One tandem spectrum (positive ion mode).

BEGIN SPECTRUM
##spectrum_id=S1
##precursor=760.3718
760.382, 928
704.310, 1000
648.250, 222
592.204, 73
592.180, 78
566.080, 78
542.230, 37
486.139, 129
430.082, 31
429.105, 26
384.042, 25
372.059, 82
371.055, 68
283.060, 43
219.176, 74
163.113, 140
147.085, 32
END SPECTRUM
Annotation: Losses from the precursor: C4H8 to 704.310. By mass alone: 163.113 C11H15O+. Formula: undetermined. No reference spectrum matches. Retention time: 220 s.

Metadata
Study organism: Homo sapiens/Rattus norvegicus
Study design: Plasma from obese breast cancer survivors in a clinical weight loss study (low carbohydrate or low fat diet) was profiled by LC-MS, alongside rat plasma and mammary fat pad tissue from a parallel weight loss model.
Method: QTOF positive mode
Study: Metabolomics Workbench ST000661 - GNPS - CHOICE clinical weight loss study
Tags: Metabolomics Workbench, ST000661, MS analysis
